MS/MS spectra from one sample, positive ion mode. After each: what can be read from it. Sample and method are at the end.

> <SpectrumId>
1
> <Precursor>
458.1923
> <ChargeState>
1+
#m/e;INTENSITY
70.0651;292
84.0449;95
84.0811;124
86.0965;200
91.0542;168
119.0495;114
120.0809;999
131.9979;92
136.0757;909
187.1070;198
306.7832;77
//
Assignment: Tentatively Phe-Tyr-Glu, NC(Cc1ccccc1)C(=O)NC(Cc1ccc(O)cc1)C(=O)NC(CCC(=O)O)C(=O)O or a related isomer (C23H27N3O7, [M+H]+). Estimated probability 0.70. Elutes at 7.0 min. Collision energy 50.
Chance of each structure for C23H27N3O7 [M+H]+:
  Phe-Tyr-Glu, NC(Cc1ccccc1)C(=O)NC(Cc1ccc(O)cc1)C(=O)NC(CCC(=O)O)C(=O)O 0.70
  other 0.30

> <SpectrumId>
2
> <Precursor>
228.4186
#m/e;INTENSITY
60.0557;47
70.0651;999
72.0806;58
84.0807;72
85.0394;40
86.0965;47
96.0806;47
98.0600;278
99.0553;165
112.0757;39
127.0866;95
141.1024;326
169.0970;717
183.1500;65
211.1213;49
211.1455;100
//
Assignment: No annotation. The spectrum may be mixed. Elutes at 6.9 min. Collision energy 50.

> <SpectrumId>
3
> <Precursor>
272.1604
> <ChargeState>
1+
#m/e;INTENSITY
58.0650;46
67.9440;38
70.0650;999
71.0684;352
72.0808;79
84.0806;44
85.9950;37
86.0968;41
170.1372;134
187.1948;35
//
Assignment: Tentatively Pro-Val-Gly, CC(C)C(NC(=O)C1CCCN1)C(=O)NCC(=O)O or a related isomer (C12H21N3O4, [M+H]+). Estimated probability 0.50. Elutes at 7.0 min. Collision energy 50.
Chance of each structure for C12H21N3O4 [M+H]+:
  Pro-Val-Gly, CC(C)C(NC(=O)C1CCCN1)C(=O)NCC(=O)O 0.37
  other 0.63

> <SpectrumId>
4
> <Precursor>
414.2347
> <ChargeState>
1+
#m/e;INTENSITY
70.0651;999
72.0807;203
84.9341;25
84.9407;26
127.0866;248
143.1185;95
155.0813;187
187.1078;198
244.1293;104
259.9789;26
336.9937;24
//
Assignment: Tentatively CC(N)C(=O)NC(C(=O)NCC(=O)N1CCCC1C(=O)NC(C)C(=O)O)C(C)C or a related isomer (C18H31N5O6, [M+H]+). Estimated probability 0.51. Elutes at 7.0 min. Collision energy 50.
Chance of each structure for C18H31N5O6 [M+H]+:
  CC(N)C(=O)NC(C(=O)NCC(=O)N1CCCC1C(=O)NC(C)C(=O)O)C(C)C 0.39
  CC(NC(=O)C1CCCN1C(=O)CNC(=O)C(C)NC(=O)C(N)C(C)C)C(=O)O (in silico) 0.03
  other 0.58

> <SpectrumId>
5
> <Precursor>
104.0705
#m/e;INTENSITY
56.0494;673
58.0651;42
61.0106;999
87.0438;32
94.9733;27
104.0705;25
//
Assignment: Ion C4H10NO2+, likely [M+H]+ of C4H9NO2; structure open. Some main peaks are unassigned, so the spectrum may be mixed. Elutes at 7.0 min. Collision energy 50.

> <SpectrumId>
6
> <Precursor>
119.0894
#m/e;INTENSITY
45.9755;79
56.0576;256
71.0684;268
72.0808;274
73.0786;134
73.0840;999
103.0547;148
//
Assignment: Neutral losses: CH2O2 to 73.0840. Elutes at 7.0 min. Collision energy 50.

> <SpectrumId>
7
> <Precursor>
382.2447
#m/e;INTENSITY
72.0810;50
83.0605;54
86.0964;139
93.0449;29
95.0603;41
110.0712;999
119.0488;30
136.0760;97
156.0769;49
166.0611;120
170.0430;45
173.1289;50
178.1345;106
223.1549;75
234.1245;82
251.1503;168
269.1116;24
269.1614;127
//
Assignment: Tentatively CCC(C)C(N)C(=O)NC(Cc1cnc[nH]1)C(=O)NC(CC(C)C)C(=O)O or a related isomer (C18H31N5O4, [M+H]+). Estimated probability 0.52. Elutes at 7.0 min. Collision energy 50.
Chance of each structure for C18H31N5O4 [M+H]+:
  CC(C)CC(N)C(=O)NC(Cc1cnc[nH]1)C(=O)NC(CC(C)C)C(=O)O 0.15
  CCC(C)C(NC(=O)C(Cc1cnc[nH]1)NC(=O)C(N)CC(C)C)C(=O)O 0.09
  CCC(C)C(N)C(=O)NC(Cc1cnc[nH]1)C(=O)NC(CC(C)C)C(=O)O 0.05
  CCC(C)C(N)C(=O)NC(Cc1cnc[nH]1)C(=O)NC(C(=O)O)C(C)CC 0.04
  other 0.67

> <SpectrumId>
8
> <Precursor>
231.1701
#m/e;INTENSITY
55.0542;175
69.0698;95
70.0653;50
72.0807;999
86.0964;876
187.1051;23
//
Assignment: Likely Valylleucine, CC(C)CC(NC(=O)C(N)C(C)C)C(=O)O or a close isomer (C11H22N2O3, [M+H]+). Estimated probability 0.83. Elutes at 7.0 min. Collision energy 50.
Chance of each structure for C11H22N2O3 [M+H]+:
  Valylleucine, CC(C)CC(NC(=O)C(N)C(C)C)C(=O)O 0.29
  ValylIsoleucine, CCC(C)C(NC(=O)C(N)C(C)C)C(=O)O 0.04
  other 0.67

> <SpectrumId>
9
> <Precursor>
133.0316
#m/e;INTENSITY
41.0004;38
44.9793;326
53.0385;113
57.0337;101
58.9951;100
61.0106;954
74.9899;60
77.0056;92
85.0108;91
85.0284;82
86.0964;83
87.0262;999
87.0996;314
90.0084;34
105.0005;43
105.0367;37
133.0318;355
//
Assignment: Neutral losses: CH2O2 to 87.0262. Ion C5H9O2S+, likely [M+H]+ of C5H8O2S; structure open. Estimated probability 0.73. The spectrum may be mixed. Elutes at 6.9 min. Collision energy 50.
Chance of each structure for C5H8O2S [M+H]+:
  3-methylsulfanyloxolan-2-one, CSC1CCOC1=O 0.19
  other 0.81

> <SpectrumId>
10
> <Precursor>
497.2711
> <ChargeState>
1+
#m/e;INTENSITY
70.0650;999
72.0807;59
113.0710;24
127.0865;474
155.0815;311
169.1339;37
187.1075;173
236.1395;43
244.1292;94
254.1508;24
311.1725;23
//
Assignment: Tentatively CC(NC(=O)C1CCCN1C(=O)CNC(=O)C(NC(=O)C1CCCN1C(=O)CN)C(C)C)C(=O)O or a related isomer (C22H36N6O7, [M+H]+). Class: Polypeptides. Estimated probability 0.55. Elutes at 6.9 min. Collision energy 50.
Chance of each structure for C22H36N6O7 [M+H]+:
  CC(NC(=O)C1CCCN1C(=O)CNC(=O)C(NC(=O)C1CCCN1C(=O)CN)C(C)C)C(=O)O 0.55
  other 0.45

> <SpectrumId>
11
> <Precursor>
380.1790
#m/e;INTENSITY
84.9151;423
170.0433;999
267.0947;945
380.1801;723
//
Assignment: Ion formula C16H27N3NaO6+; adduct and structure open. This scan alone may not settle the call. Estimated probability 0.93. Elutes at 7.0 min. Collision energy 50.
Chance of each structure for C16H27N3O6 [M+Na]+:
  Glu-Pro-Ile, CCC(C)C(NC(=O)C1CCCN1C(=O)C(N)CCC(=O)O)C(=O)O 0.08
  COC(=O)C(CC(=O)O)NC(=O)C1CCCN1C(=O)C(N)CC(C)C (in silico) 0.06
  Ile-Pro-Glu, CCC(C)C(N)C(=O)N1CCCC1C(=O)NC(CCC(=O)O)C(=O)O 0.06
  other 0.80

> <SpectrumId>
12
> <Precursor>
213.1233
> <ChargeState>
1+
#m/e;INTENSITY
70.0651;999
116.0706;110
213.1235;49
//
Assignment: Tentatively Pro-Pro, O=C(O)C1CCCN1C(=O)C1CCCN1 or a related isomer (C10H16N2O3, [M+H]+). Estimated probability 0.60. Elutes at 7.0 min. Collision energy 50.
Chance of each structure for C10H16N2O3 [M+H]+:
  Pro-Pro, O=C(O)C1CCCN1C(=O)C1CCCN1 0.60
  other 0.40

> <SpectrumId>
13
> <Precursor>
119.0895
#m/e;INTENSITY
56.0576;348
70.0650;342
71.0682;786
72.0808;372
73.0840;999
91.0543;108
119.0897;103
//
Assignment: Neutral losses: CH2O2 to 73.0840. Ion formula C5H12NO2+; adduct and structure open. The selected precursor is its M+1 isotope peak. Elutes at 6.9 min. Collision energy 50.

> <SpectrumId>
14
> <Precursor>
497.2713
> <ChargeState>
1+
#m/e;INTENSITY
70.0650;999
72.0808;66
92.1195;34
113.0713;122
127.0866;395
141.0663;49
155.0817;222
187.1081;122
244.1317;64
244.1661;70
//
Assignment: Tentatively CC(NC(=O)C1CCCN1C(=O)CNC(=O)C(NC(=O)C1CCCN1C(=O)CN)C(C)C)C(=O)O or a related isomer (C22H36N6O7, [M+H]+). Estimated probability 0.54. Elutes at 7.0 min. Collision energy 50.
Chance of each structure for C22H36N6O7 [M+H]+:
  CC(NC(=O)C1CCCN1C(=O)CNC(=O)C(NC(=O)C1CCCN1C(=O)CN)C(C)C)C(=O)O 0.54
  other 0.46

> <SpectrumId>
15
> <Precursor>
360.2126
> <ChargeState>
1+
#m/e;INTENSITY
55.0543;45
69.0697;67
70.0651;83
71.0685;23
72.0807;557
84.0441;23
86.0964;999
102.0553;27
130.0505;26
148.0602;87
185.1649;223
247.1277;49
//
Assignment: Tentatively Ile-Val-Glu, CCC(C)C(N)C(=O)NC(C(=O)NC(CCC(=O)O)C(=O)O)C(C)C or a related isomer (C16H29N3O6, [M+H]+). Class: Polypeptides. Estimated probability 0.52. Elutes at 6.9 min. Collision energy 50.
Chance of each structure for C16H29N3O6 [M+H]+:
  Ile-Val-Glu, CCC(C)C(N)C(=O)NC(C(=O)NC(CCC(=O)O)C(=O)O)C(C)C 0.42
  Leu-Val-Glu, CC(C)CC(N)C(=O)NC(C(=O)NC(CCC(=O)O)C(=O)O)C(C)C 0.06
  Val-Ile-Glu, CCC(C)C(NC(=O)C(N)C(C)C)C(=O)NC(CCC(=O)O)C(=O)O 0.04
  other 0.48

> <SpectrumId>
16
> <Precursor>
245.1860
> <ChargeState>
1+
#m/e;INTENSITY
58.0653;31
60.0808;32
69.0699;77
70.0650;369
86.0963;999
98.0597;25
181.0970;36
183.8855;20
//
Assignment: Tentatively H-Leu-Ile-OH, CCC(C)C(NC(=O)C(N)CC(C)C)C(=O)O or a related isomer (C12H24N2O3, [M+H]+). Estimated probability 0.58. Elutes at 7.0 min. Collision energy 50.

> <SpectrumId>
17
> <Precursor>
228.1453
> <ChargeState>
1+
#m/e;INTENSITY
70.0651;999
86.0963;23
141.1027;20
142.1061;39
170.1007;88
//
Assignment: Tentative composition C9H18N5O2+. Estimated probability 0.85. Elutes at 7.0 min. Collision energy 50.
Chance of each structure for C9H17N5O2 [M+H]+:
  CC1NC(=O)C(CCCNC(=N)N)NC1=O (in silico) 0.06
  C=CC(=O)NC(=O)C(N)CCCN=C(N)N (in silico) 0.05
  other 0.89

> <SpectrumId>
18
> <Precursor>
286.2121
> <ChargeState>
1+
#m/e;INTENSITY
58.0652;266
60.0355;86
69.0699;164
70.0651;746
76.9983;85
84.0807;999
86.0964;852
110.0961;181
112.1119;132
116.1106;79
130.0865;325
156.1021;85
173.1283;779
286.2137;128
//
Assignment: Tentative composition C14H28N3O3+. Estimated probability 0.82. Elutes at 7.0 min. Collision energy 50.

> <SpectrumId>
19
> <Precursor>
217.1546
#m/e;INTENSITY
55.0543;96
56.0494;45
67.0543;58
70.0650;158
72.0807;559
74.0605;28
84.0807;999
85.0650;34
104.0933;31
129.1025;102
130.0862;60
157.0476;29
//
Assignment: Ion C10H21N2O3+, likely [M+H]+ of C10H20N2O3; structure open. Estimated probability 0.84. The spectrum may be mixed. Elutes at 7.0 min. Collision energy 50.
Chance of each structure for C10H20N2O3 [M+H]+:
  Valylvaline, CC(C)C(N)C(=O)NC(C(=O)O)C(C)C 0.12
  other 0.88

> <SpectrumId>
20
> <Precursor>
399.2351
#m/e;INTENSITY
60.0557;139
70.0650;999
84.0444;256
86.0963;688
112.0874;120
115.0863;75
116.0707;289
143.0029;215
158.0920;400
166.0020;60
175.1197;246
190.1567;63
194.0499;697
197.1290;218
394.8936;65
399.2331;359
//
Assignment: Likely Pyroglutamylisoleucylarginine, CCC(C)C(NC(=O)C1CCC(=O)N1)C(=O)NC(CCCN=C(N)N)C(=O)O or a close isomer (C17H30N6O5, [M+H]+). Estimated probability 0.89. Elutes at 6.9 min. Collision energy 50.
Chance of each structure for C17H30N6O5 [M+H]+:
  CC(C)CC(NC(=O)C1CCC(=O)N1)C(=O)NC(CCCN=C(N)N)C(=O)O 0.23
  Pyroglutamylisoleucylarginine, CCC(C)C(NC(=O)C1CCC(=O)N1)C(=O)NC(CCCN=C(N)N)C(=O)O 0.06
  other 0.71

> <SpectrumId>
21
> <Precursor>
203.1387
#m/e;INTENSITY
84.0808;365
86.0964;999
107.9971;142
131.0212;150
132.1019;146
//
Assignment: Ion C9H19N2O3+, likely [M+H]+ of C9H18N2O3; structure open. Estimated probability 0.89. Elutes at 7.0 min. Collision energy 50.
Chance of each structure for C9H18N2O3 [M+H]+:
  Ala-Ile, CCC(C)C(NC(=O)C(C)N)C(=O)O 0.42
  Ala-Leu, CC(C)CC(NC(=O)C(C)N)C(=O)O 0.03
  Leu-ala, CC(C)CC(N)C(=O)NC(C)C(=O)O 0.03
  other 0.52

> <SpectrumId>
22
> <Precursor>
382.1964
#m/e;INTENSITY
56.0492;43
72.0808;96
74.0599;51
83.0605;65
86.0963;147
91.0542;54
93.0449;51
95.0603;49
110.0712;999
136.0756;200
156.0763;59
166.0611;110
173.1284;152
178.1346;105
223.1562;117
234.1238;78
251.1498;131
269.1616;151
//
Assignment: Tentatively Thr-Val-Tyr, CC(C)C(NC(=O)C(N)C(C)O)C(=O)NC(Cc1ccc(O)cc1)C(=O)O or a related isomer (C18H27N3O6, [M+H]+). Estimated probability 0.52. The spectrum may be mixed. Elutes at 7.0 min. Collision energy 50.
Chance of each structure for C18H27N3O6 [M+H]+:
  Thr-Val-Tyr, CC(C)C(NC(=O)C(N)C(C)O)C(=O)NC(Cc1ccc(O)cc1)C(=O)O 0.36
  other 0.64

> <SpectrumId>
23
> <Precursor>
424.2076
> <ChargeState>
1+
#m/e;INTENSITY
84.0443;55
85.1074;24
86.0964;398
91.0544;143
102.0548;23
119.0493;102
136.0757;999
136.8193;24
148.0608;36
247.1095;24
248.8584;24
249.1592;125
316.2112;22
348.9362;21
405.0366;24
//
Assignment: Tentatively Tyr-Ile-Glu, CCC(C)C(NC(=O)C(N)Cc1ccc(O)cc1)C(=O)NC(CCC(=O)O)C(=O)O or a related isomer (C20H29N3O7, [M+H]+). Estimated probability 0.53. Elutes at 6.9 min. Collision energy 50.
Chance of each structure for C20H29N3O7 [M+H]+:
  Tyr-Leu-Glu, CC(C)CC(NC(=O)C(N)Cc1ccc(O)cc1)C(=O)NC(CCC(=O)O)C(=O)O 0.30
  Tyr-Ile-Glu, CCC(C)C(NC(=O)C(N)Cc1ccc(O)cc1)C(=O)NC(CCC(=O)O)C(=O)O 0.05
  Tyr-Glu-Leu, CC(C)CC(NC(=O)C(CCC(=O)O)NC(=O)C(N)Cc1ccc(O)cc1)C(=O)O 0.03
  other 0.62

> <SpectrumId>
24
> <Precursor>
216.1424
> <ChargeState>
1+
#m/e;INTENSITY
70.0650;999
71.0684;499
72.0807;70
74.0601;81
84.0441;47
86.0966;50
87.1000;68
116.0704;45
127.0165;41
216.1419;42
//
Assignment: Likely H-Pro-Val-OH, CC(C)C(NC(=O)C1CCCN1)C(=O)O or a close isomer (C10H18N2O3, [M+H]+). The selected precursor is its M+1 isotope peak. Estimated probability 0.73. Elutes at 7.0 min. Collision energy 50.

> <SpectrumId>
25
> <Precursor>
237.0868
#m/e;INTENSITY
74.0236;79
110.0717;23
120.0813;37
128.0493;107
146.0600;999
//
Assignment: Tentatively 3-(3-hydroxy-2-oxo-2,3-dihydro-1H-indol-3-yl)-alanine, NC(CC1(O)C(=O)Nc2ccccc21)C(=O)O or a related isomer (C11H12N2O4, [M+H]+). Estimated probability 0.51. Elutes at 7.0 min. Collision energy 50.
Chance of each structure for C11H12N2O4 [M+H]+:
  3-(3-hydroxy-2-oxo-2,3-dihydro-1H-indol-3-yl)-alanine, NC(CC1(O)C(=O)Nc2ccccc21)C(=O)O 0.40
  other 0.60

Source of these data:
Acquired on: Thermo Orbitrap Exploris 240
Run type: pooled QC
Sample metadata: material: Bacterial cells
Dataset: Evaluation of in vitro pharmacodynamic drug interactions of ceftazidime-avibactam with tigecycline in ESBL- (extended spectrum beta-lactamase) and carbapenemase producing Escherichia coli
